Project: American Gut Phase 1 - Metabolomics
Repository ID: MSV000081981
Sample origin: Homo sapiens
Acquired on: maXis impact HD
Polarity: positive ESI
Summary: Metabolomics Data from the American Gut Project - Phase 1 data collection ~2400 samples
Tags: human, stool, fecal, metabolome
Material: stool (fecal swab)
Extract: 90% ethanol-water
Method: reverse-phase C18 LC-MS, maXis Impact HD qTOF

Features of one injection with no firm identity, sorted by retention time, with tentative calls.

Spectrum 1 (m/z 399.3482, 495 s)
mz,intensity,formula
265.2513,100,C18H33O+
283.2619,22,C18H35O2+
247.2448,19,
266.2567,17,
83.0837,14,
364.3369,13,
241.2152,12,C15H29O2+
363.3240,9,C24H43O2+ (2 H2O lost)
149.1336,9,
195.1776,8,
137.0650,8,
167.1402,7,
111.1164,7,C8H15+
283.1159,7,
117.0974,7,
116.0776,6,
223.2464,6,
135.1177,6,
397.3932,6,
93.0740,6,
129.1284,6,
165.1696,6,
171.1358,6,
160.1308,6,
284.2634,6,
245.2242,5,
118.0975,5,
135.0998,5,
81.0692,5,C6H9+
281.3206,5,C20H41+
380.2444,5,
125.1335,5,
144.1464,5,
224.9155,5,
267.2472,4,
262.9223,4,
Assignment: Likely formula C24H46O4 ([M+H]+, ion C24H47O4+). This scan alone may not settle the call.
Ranked candidates for C24H46O4 [M+H]+: 2,2-bis(hydroxymethyl)butyl (Z)-octadec-9-enoate, CCCCCCCCC=CCCCCCCCC(=O)OCC(CC)(CO)CO, p=0.08 | 12-hexanoyloxyoctadecanoic acid, CCCCCCC(CCCCCCCCCCC(=O)O)OC(=O)CCCCC, p=0.05 | 13-hexanoyloxyoctadecanoic acid, CCCCCC(=O)OC(CCCCC)CCCCCCCCCCCC(=O)O, p=0.03 | none of these, p=0.84

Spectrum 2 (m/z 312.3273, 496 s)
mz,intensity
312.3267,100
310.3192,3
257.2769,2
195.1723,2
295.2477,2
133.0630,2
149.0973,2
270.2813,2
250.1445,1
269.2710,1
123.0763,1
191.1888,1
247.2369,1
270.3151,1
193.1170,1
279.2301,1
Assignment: Best ion formula, uncertain: C20H42NO+. This scan alone may not settle the call.

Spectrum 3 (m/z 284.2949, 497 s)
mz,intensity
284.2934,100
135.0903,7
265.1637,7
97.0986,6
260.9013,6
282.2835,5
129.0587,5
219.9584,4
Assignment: Composition C18H38NO+; not identified further.

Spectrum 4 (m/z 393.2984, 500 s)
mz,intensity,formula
393.2977,100,C24H41O4+ (precursor)
149.0234,39,C8H5O3+
167.0324,9,
109.1022,6,
168.0338,4,
150.0250,3,
391.3171,2,
277.1682,2,
391.2548,2,
263.2158,2,
86.0957,2,
121.0303,2,
95.0825,2,
Assignment: Best ion formula, uncertain: C24H41O4+. This scan alone may not settle the call.
Ranked candidates for C24H40O4 [M+H]+: Muqubilin, CC(=CCCC1(C)CCC(C(C)C(=O)O)OO1)CCC1=C(C)CCCC1(C)C, p=0.23 | C=C1CCCC2C1(C)CCC(C)C2(C)CCC1(C)CCC(C(C)C(=O)O)OO1, p=0.10 | diacarperoxide D, CC1=C(CCC2(C)CCC(C(C)C(=O)O)OO2)C2(C)CCCC(C)(C)C2CC1, p=0.03 | none of these, p=0.64

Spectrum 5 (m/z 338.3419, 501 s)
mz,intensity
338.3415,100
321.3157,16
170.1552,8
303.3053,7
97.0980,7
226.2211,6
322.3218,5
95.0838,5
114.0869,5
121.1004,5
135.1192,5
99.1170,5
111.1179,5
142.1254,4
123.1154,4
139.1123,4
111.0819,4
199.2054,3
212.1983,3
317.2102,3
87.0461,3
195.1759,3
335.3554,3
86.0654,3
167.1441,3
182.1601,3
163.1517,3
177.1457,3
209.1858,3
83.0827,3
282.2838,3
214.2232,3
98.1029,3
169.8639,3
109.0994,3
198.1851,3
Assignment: Composition C22H44NO+; not identified further.

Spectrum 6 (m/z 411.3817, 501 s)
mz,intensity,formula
109.1002,100,C8H13+
127.1115,24,C8H15O+
110.1031,11,
81.0704,8,C6H9+
291.2982,7,
129.0853,5,
95.0844,4,C7H11+
393.3707,4,C26H49O2+ (H2O lost)
Assignment: Composition C26H51O3+; not identified further. This scan alone may not settle the call.

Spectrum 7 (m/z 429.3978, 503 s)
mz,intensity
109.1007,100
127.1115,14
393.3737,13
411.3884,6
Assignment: Low-mass fragments fit 127.1115 C8H15O+, 109.1007 C8H13+. No confident formula. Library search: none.

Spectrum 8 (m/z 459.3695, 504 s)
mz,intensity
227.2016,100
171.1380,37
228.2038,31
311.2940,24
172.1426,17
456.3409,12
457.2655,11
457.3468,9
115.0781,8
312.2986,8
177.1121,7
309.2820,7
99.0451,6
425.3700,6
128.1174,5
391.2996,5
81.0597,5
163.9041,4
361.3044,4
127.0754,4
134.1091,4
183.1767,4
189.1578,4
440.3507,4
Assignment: Best ion formula, uncertain: C26H51O6+. This scan alone may not settle the call.

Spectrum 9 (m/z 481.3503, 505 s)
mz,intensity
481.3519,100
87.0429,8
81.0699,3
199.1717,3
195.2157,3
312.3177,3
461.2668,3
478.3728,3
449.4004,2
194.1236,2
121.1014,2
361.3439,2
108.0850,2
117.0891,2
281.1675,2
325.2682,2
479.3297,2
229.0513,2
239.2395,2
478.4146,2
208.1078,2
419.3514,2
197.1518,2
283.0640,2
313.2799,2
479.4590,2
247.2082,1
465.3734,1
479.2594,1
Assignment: Low-mass fragments fit 121.1014 C9H13+, 81.0699 C6H9+. No confident formula. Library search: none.

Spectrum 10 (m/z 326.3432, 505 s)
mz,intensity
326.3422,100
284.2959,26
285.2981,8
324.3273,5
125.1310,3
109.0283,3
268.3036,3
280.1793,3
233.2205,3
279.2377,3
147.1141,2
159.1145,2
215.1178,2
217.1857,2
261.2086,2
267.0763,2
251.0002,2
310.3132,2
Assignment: Composition C21H44NO+; not identified further. This scan alone may not settle the call.

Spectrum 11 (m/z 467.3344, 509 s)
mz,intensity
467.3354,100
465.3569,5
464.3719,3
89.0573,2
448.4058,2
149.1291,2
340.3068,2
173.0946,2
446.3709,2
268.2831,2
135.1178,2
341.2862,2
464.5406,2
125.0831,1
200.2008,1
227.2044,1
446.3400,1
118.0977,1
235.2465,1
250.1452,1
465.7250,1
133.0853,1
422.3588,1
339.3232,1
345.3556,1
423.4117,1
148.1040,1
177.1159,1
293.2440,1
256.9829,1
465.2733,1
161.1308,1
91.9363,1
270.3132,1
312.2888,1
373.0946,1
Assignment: Best ion formula, uncertain: C25H48NaO6+. This ion alone may not settle the call.

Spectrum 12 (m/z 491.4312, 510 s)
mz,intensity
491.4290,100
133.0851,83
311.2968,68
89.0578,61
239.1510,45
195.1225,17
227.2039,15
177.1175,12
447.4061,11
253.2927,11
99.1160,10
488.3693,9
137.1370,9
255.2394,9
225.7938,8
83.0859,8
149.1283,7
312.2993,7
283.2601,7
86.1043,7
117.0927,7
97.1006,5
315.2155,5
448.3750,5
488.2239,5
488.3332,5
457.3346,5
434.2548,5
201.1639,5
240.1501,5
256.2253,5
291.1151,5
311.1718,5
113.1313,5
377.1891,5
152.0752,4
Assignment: Likely formula C28H58O6 ([M+H]+, ion C28H59O6+).

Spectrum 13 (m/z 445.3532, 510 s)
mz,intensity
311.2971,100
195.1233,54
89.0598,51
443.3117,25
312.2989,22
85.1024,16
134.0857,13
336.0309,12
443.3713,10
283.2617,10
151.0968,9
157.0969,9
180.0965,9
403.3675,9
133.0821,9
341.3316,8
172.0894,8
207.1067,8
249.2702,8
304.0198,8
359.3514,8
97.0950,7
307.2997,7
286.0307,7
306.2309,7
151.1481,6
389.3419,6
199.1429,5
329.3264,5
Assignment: Best ion formula, uncertain: C25H49O6+. This scan alone may not settle the call.

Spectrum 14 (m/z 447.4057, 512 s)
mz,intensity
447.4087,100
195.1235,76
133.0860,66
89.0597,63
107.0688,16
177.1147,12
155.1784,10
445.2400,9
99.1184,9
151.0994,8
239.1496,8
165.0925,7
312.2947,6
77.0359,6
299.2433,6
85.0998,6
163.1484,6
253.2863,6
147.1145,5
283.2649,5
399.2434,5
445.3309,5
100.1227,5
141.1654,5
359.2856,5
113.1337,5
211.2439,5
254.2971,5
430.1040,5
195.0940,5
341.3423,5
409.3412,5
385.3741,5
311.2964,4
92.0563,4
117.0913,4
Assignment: Low-mass fragments fit 163.1484 C12H19+, 133.0860 C6H13O3+, 117.0913 C6H13O2+, 89.0597 C4H9O2+. No confident formula. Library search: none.

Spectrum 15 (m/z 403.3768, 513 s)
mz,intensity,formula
151.0970,100,C6H15O4+
89.0590,87,
133.0866,34,
107.0708,13,C4H11O3+
155.1814,8,
401.2889,8,
165.1736,7,
111.1188,6,
139.1525,6,
275.2801,5,
113.1394,5,
311.2867,5,
127.1485,5,C9H19+
179.1804,5,
90.0673,5,
117.0546,5,C5H9O3+
195.1165,4,
227.1927,4,
371.0642,4,
Assignment: Likely formula C24H50O4 ([M+H]+, ion C24H51O4+). This scan alone may not settle the call.
Ranked candidates for C24H50O4 [M+H]+: 2-[2-(2-octadecoxyethoxy)ethoxy]ethanol, CCCCCCCCCCCCCCCCCCOCCOCCOCCO, p=0.31 | none of these, p=0.69

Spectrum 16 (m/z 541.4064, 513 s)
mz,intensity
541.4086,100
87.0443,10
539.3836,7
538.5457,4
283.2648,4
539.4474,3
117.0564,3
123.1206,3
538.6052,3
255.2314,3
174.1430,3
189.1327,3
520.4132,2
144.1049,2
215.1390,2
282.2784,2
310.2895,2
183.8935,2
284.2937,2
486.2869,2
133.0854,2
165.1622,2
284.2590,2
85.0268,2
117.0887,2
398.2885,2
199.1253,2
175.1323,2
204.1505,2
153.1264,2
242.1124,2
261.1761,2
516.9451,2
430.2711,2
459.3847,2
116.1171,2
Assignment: Best ion formula, uncertain: C29H58NaO7+. This ion alone may not settle the call.
